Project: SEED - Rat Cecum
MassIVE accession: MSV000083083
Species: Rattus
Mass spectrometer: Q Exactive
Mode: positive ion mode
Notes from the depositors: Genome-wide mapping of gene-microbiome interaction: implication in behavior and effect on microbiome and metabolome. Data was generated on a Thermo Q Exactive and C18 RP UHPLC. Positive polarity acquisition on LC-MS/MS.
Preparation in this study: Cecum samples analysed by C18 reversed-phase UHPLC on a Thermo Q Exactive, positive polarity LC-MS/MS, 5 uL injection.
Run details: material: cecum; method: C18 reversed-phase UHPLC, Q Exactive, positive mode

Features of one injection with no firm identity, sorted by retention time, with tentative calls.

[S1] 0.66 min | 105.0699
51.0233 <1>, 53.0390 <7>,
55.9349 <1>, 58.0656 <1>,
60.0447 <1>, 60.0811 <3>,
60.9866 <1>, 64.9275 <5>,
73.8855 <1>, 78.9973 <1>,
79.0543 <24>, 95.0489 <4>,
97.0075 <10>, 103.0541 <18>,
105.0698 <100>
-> Ion formula C8H9+; adduct and structure open.

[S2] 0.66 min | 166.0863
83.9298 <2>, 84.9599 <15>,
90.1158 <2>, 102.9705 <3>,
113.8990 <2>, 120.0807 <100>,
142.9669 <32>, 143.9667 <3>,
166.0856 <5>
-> C9H12NO2+; most likely C9H11NO2 as [M+H]+. No structure assigned. This scan alone may not settle the call. Estimated probability 0.88.
Assigned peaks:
- m/z 166.0856 C9H12NO2+ precursor
- m/z 120.0807 C8H10N+ loss of CH2O2

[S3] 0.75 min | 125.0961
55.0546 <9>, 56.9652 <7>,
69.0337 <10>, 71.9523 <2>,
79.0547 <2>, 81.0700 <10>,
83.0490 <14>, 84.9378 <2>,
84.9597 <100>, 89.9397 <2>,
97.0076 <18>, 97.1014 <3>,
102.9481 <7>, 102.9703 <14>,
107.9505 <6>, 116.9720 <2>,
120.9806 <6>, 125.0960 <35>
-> Ion formula probably C8H13O+. Much of the strong signal is not assigned to this ion.

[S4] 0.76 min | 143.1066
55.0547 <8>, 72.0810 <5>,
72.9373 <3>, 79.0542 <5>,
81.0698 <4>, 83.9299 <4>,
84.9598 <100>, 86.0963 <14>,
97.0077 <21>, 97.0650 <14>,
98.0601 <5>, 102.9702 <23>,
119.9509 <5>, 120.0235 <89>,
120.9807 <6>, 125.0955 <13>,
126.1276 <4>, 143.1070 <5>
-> Precursor loses H2O to 125.0955, C2H6O to 97.0650. By mass alone: 97.0650 C6H9O+, 86.0963 C5H12N+, 55.0547 C4H7+.

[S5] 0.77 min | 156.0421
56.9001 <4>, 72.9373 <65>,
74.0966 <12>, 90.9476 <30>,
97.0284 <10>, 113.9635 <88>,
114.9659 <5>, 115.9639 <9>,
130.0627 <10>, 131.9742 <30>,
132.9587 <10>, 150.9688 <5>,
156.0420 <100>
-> By mass alone: 97.0284 C5H5O2+.

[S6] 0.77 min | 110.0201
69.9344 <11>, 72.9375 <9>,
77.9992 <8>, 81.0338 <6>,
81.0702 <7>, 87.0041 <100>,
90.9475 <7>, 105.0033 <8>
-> Reads as magnesium adduct ion (MgC2H4N3O+). This scan alone may not settle the call. Estimated probability 0.90.

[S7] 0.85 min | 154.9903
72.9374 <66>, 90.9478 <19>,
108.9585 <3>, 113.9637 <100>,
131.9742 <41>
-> Likely inorganic or metal-containing ion. Estimated probability 0.80.

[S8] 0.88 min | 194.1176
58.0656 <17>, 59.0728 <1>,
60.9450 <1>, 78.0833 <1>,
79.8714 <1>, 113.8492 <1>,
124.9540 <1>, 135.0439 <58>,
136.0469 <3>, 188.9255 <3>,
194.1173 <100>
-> Tentatively (4-carboxyphenyl)methyl-trimethylazanium, C[N+](C)(C)Cc1ccc(C(=O)O)cc1 (C11H16NO2, [M]+). Estimated probability 0.57.
Assigned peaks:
- m/z 194.1173 C11H16NO2+ precursor
- m/z 135.0439 C8H7O2+ loss of C3H9N
- m/z 58.0656 C3H8N+ loss of C8H8O2
Ranked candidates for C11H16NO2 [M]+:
- (4-carboxyphenyl)methyl-trimethylazanium, C[N+](C)(C)Cc1ccc(C(=O)O)cc1 57%
- (3-carboxyphenyl)methyl-trimethylazanium, C[N+](C)(C)Cc1cccc(C(=O)O)c1 6%
- other 37%

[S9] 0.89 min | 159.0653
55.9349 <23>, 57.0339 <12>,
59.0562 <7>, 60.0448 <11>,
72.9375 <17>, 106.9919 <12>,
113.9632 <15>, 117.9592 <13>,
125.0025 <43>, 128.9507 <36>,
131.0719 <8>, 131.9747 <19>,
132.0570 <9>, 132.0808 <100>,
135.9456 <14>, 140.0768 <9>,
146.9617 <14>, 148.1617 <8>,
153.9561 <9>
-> By mass alone: 57.0339 C3H5O+.

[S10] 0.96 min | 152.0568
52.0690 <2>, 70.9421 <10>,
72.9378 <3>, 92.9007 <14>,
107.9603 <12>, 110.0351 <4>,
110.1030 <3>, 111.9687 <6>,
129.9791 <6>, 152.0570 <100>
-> Ion formula C5H6N5O+; adduct and structure open. This scan alone may not settle the call.

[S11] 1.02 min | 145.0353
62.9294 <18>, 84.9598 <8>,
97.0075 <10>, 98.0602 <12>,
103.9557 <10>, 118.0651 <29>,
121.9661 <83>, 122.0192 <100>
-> No annotation.

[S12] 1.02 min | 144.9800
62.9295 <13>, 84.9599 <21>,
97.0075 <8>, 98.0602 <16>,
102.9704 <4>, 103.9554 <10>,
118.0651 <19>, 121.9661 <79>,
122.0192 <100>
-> Likely inorganic or metal-containing ion. Estimated probability 0.80.

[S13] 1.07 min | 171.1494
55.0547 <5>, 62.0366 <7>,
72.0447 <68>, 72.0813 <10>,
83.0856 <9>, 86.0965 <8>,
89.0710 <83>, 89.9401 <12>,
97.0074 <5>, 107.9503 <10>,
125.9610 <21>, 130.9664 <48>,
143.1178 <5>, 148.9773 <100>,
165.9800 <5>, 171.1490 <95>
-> Ion formula probably C9H19N2O+.

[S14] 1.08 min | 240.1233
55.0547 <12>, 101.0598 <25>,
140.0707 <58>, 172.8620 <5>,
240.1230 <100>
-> Ion formula probably C12H18NO4+. Estimated probability 0.58.
Assigned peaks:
- m/z 240.1230 C12H18NO4+ precursor
- m/z 140.0707 C7H10NO2+ loss of C5H8O2
- m/z 101.0598 C5H9O2+ loss of C7H9NO2
- m/z 55.0547 C4H7+ loss of C8H11NO4

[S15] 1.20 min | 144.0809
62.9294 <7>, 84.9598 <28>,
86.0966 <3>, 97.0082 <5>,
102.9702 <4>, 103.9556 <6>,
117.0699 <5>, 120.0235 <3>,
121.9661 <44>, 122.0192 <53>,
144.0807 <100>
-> Likely inorganic or metal-containing ion. This scan alone may not settle the call. Estimated probability 0.78.

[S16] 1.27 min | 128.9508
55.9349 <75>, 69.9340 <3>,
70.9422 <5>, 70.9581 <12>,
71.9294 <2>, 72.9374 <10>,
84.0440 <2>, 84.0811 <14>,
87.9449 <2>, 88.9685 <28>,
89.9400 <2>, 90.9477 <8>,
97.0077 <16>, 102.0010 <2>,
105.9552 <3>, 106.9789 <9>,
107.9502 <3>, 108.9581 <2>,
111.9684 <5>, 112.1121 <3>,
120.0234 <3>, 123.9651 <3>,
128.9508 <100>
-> Likely inorganic or metal-containing ion. Estimated probability 0.80.
